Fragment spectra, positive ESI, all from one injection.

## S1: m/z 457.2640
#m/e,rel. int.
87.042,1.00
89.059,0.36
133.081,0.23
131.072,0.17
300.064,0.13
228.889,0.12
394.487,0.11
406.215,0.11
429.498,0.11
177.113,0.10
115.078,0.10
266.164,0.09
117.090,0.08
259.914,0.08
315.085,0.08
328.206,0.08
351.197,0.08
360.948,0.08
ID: Ion formula probably C20H41O11+. Much of the strong signal is not assigned to this ion. Observed at 3.2 min.

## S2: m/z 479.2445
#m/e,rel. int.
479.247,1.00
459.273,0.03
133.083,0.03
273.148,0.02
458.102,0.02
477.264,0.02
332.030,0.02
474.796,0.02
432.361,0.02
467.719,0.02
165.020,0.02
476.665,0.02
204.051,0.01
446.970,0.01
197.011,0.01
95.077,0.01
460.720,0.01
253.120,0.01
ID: Ion formula probably C20H40NaO11+. This ion alone may not settle the call. Observed at 3.2 min.

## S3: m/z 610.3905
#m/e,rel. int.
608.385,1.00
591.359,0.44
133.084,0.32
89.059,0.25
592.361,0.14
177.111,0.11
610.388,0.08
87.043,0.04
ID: Ion formula probably C26H58NO14+. The selected precursor is its M+2 isotope peak. (p = 0.51). Observed at 3.1 min.

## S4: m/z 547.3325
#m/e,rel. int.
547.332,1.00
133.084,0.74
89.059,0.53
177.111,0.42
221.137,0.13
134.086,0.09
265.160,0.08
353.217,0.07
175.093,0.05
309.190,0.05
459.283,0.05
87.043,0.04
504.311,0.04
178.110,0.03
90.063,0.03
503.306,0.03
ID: Ion formula probably C24H51O13+. A better scan would help confirm this. (p = 0.80). Observed at 3.1 min.
Fragment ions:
  547.332: C24H51O13+ (precursor)
  503.306: C22H47O12+ loss of C2H4O
  353.217: C16H33O8+
  309.190: C14H29O7+
  221.137: C10H21O5+
  177.111: C8H17O4+
  89.059: C4H9O2+

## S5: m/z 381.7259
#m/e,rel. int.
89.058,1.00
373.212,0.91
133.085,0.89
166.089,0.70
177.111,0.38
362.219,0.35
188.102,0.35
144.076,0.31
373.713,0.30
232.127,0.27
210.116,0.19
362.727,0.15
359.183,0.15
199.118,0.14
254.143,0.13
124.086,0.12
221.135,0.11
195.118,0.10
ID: Small ions: 144.076 C5H10N3O2+, 124.086 C6H10N3+. Formula: undetermined. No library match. Observed at 3.3 min.

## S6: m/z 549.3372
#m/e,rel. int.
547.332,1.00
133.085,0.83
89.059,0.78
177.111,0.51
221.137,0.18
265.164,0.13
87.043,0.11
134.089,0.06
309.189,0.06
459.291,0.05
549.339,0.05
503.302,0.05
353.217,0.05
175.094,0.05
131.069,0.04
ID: Small ions: 89.059 C4H9O2+, 87.043 C4H7O2+. Commonly read as 89.059 (polyethylene glycol unit), though other structures fit. Formula: undetermined. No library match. Observed at 3.0 min.

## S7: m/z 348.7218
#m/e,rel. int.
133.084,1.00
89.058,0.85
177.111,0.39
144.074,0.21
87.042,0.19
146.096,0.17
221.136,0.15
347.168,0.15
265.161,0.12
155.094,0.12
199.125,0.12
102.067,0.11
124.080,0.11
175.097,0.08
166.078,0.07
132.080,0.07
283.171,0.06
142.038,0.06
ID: Small ions: 146.096 C10H12N+, 132.080 C9H10N+. Formula: undetermined. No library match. Observed at 3.2 min.

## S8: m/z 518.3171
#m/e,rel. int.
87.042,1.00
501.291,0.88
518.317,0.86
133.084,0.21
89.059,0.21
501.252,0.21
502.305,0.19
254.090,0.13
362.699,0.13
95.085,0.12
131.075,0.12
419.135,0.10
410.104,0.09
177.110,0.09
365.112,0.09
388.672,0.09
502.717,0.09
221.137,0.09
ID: Ion formula probably C22H48NO12+. Observed at 3.3 min.

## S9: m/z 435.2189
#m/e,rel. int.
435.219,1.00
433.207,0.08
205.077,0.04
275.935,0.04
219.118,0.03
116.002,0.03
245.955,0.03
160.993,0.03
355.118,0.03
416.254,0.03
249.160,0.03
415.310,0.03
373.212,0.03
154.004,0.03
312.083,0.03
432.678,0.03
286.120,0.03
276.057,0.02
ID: Ion formula probably C18H36NaO10+. This ion alone may not settle the call. Observed at 3.1 min.

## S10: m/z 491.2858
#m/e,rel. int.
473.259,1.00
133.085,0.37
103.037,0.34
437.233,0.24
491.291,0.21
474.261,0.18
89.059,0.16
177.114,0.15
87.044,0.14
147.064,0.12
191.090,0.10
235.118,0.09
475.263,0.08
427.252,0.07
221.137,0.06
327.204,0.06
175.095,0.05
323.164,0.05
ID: Small ions: 89.059 C4H9O2+, 87.044 C4H7O2+. Commonly read as 89.059 (polyethylene glycol unit), though other structures fit. Formula: undetermined. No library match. Observed at 2.9 min.

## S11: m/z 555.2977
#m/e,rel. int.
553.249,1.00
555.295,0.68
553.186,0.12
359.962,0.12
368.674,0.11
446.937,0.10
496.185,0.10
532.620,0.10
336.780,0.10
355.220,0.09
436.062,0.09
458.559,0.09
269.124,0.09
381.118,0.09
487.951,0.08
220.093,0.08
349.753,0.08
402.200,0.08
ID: Ion formula probably C23H48NaO13+. This ion alone may not settle the call. Much of the strong signal is not assigned to this ion. Observed at 3.0 min.

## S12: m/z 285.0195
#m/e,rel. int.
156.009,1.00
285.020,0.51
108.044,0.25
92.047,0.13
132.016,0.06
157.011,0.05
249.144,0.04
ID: Likely Sulfachloropyridazine, Nc1ccc(S(=O)(=O)Nc2ccc(Cl)nn2)cc1 or a close isomer (C10H9ClN4O2S, [M+H]+). Class: Benzene and substituted derivatives. A better scan would help confirm this. (p = 0.86). Observed at 3.0 min.
Structure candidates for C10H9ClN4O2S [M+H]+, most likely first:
  Sulfaclozine, Nc1ccc(S(=O)(=O)Nc2cncc(Cl)n2)cc1: 0.30
  Sulfachloropyridazine, Nc1ccc(S(=O)(=O)Nc2ccc(Cl)nn2)cc1: 0.26
  something else: 0.44
Fragment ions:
  285.020: C10H10ClN4O2S+ (precursor)
  156.009: C4H4N4OS+•
  108.044: C6H6NO+

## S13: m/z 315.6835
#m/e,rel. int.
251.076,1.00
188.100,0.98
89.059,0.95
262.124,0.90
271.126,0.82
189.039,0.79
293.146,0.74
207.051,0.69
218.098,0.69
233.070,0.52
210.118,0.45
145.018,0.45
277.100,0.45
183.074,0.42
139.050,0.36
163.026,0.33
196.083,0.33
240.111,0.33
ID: Small ions: 89.059 C4H9O2+. Commonly read as 89.059 (polyethylene glycol unit), though other structures fit. Formula: undetermined. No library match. Observed at 3.1 min.

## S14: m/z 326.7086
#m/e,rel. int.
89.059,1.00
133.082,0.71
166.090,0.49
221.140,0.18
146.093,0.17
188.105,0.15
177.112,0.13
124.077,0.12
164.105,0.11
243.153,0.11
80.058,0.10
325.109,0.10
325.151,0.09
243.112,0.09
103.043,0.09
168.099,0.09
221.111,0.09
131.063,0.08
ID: Small ions: 89.059 C4H9O2+. Commonly read as 89.059 (polyethylene glycol unit), though other structures fit. Formula: undetermined. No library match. Observed at 3.2 min.

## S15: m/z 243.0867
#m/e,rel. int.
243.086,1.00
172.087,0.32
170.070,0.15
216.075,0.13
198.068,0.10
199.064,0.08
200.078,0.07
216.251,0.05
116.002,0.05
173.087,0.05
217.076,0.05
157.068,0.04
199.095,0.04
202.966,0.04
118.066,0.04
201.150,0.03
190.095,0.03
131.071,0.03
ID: Ion formula C12H11N4O2+; adduct and structure open. A better scan would help confirm this. Observed at 3.3 min.

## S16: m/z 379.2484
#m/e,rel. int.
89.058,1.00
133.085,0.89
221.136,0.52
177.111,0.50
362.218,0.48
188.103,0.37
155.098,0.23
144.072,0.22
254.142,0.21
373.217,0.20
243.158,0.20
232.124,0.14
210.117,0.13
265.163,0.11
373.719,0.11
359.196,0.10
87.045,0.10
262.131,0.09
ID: Ion formula probably C22H35O5+. A better scan would help confirm this. Observed at 3.3 min.

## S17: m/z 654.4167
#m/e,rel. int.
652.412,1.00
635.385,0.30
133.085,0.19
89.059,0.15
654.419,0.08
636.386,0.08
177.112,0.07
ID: [M+NH4]+ of C28H58O15; best candidate, uncertain: HO-PEG14-OH, OCCOCCOCCOCCOCCOCCOCCOCCOCCOCCOCCOCCOCCOCCO. The selected precursor is its M+2 isotope peak. (p = 0.64). Observed at 3.2 min.

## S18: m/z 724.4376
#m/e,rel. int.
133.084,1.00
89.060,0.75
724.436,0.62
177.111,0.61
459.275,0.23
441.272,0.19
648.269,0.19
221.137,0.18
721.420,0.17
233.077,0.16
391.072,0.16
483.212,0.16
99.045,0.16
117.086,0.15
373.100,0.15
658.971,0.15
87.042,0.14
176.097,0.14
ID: Ion formula probably C31H66NO17+. A better scan would help confirm this. Observed at 3.3 min.

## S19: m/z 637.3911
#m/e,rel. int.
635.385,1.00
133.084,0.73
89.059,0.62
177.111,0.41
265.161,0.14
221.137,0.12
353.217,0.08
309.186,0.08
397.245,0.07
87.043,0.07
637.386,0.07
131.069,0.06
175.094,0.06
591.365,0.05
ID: [M+H]+ of C28H58O15; best candidate, uncertain: HO-PEG14-OH, OCCOCCOCCOCCOCCOCCOCCOCCOCCOCCOCCOCCOCCOCCO. Class: Organooxygen compounds. The selected precursor is its M+2 isotope peak. (p = 0.55). Observed at 3.2 min.

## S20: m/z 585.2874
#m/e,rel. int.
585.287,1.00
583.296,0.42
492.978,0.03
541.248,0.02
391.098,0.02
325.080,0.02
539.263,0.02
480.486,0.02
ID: Ion formula probably C24H50KO13+. A better scan would help confirm this. Observed at 3.0 min.

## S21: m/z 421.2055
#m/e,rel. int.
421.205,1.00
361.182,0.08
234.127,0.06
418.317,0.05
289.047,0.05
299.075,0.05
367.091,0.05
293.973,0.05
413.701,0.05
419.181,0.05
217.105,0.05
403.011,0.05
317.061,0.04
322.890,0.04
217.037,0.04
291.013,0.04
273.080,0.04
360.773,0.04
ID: Ion formula probably C17H34NaO10+. This ion alone may not settle the call. Observed at 2.9 min.

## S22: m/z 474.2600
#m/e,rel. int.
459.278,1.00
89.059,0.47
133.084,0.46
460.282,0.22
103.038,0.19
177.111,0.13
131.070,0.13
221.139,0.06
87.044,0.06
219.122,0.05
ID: Small ions: 103.038 C4H7O3+, 89.059 C4H9O2+, 87.044 C4H7O2+. Commonly read as 89.059 (polyethylene glycol unit), though other structures fit. Formula: undetermined. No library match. Observed at 2.9 min.

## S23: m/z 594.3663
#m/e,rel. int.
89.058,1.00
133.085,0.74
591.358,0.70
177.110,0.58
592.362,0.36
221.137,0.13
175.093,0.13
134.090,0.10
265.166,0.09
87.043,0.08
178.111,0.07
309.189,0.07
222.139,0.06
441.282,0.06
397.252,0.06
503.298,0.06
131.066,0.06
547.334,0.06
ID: Ion formula probably C25H56NO14+. A better scan would help confirm this. Much of the strong signal is not assigned to this ion. Observed at 3.1 min.

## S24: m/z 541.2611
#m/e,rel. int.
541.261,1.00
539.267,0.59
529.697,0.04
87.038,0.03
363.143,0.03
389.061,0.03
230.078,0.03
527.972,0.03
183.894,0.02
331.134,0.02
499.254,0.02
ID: Ion formula probably C22H46KO12+. A better scan would help confirm this. Observed at 2.9 min.

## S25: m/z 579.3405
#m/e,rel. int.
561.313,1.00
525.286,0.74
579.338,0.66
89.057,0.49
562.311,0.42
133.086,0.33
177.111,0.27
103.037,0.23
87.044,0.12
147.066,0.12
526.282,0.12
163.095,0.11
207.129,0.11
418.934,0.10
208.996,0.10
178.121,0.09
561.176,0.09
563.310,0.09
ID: Precursor loses NH3 to 562.311. Small ions: 133.086 C6H13O3+, 87.044 C4H7O2+. Commonly read as 133.086 (polyethylene glycol unit), though other structures fit. Formula: undetermined. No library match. Observed at 3.1 min.

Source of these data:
Sample origin: Homo sapiens
Mass spectrometer: maXis
Study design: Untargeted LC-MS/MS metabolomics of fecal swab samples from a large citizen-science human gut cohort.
Clinical group: unhealthy (not otherwise specified)
Material: feces
Extract: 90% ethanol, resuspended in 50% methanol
Data set: AmericanGut3K dataset
Accession: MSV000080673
